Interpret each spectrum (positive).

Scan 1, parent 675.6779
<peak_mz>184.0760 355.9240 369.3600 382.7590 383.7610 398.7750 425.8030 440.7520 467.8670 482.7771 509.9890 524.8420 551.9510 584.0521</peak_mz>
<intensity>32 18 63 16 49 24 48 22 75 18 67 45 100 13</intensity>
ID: Reads as inorganic or metal-containing ion. Eluted at 53.1 min.

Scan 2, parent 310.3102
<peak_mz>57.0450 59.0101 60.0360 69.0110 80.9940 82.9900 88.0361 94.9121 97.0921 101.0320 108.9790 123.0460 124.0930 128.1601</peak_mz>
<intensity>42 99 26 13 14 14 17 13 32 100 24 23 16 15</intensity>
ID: Formula: undetermined. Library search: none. Eluted at 53.1 min.

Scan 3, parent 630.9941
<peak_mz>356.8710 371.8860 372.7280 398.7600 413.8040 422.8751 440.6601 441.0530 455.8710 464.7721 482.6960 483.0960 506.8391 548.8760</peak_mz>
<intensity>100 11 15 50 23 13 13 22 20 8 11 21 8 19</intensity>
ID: Reads as inorganic or metal-containing ion. Eluted at 53.1 min.

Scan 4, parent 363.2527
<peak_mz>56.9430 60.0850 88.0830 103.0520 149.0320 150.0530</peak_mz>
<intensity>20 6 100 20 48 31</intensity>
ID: Best ion formula, uncertain: C22H35O4+. This scan alone may not settle the call. Some main peaks are unassigned, so the spectrum may be mixed. Eluted at 53.1 min.

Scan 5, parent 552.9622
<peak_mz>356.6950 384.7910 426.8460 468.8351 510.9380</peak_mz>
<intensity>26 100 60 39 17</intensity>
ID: Reads as inorganic or metal-containing ion. Eluted at 53.1 min.

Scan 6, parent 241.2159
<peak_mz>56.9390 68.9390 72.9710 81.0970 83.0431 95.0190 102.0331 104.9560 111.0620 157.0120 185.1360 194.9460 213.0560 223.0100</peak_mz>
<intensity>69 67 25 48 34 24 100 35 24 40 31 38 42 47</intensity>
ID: Formula: undetermined. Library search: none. Eluted at 53.1 min.

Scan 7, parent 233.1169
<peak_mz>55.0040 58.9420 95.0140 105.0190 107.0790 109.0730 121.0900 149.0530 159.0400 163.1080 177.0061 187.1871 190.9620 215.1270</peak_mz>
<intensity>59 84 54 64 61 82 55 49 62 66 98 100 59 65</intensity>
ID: Formula: undetermined. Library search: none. Eluted at 53.1 min.

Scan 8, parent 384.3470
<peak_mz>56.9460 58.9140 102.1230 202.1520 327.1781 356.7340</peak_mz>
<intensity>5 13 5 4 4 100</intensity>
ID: Best ion formula, uncertain: C23H46NO3+. Some main peaks are unassigned, so the spectrum may be mixed. Eluted at 53.1 min.

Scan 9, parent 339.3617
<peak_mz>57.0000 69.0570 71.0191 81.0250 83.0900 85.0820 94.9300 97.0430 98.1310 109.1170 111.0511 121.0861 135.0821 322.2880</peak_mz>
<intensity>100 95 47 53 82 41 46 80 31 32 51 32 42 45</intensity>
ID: Formula: undetermined. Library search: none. Eluted at 53.1 min.

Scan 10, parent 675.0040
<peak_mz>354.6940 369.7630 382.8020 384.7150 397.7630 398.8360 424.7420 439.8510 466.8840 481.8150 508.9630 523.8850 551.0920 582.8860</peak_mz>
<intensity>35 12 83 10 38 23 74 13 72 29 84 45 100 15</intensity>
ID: Reads as inorganic or metal-containing ion. Eluted at 53.1 min.

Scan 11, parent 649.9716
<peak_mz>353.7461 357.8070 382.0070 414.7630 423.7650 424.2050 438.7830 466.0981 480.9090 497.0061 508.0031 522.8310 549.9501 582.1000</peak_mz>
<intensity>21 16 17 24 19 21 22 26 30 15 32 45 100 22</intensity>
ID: Reads as inorganic or metal-containing ion. Eluted at 53.1 min.

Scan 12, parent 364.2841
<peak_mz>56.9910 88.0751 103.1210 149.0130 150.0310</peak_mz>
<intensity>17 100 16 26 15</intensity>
<ann>"" "C4H10NO+" "" "" "C8H6O3+•"</ann>
ID: Best ion formula, uncertain: C22H38NO3+. Eluted at 53.1 min.

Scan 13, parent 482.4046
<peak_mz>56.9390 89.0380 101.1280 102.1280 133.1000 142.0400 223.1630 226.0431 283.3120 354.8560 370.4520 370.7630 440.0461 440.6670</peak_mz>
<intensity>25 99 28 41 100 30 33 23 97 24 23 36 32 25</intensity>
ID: Formula: undetermined. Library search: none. Eluted at 53.1 min.

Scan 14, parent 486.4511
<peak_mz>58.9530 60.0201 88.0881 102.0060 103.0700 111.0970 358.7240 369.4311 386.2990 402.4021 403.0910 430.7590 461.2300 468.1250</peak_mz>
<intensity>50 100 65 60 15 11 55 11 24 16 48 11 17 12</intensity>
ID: Best ion formula, uncertain: C29H60NO4+. Some main peaks are unassigned, so the spectrum may be mixed. Eluted at 53.1 min.

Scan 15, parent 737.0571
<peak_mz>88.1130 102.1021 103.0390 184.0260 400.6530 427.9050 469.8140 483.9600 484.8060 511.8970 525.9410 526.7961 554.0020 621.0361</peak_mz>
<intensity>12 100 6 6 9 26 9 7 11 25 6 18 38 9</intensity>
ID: Formula: undetermined. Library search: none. Eluted at 53.1 min.

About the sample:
Species: Homo sapiens
Acquired on: Orbitrap Eclipse
Preparation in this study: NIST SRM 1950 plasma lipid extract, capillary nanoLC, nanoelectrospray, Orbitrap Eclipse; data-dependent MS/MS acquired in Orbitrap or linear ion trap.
Method: MS/MS in quadrupole linear ion trap
Material: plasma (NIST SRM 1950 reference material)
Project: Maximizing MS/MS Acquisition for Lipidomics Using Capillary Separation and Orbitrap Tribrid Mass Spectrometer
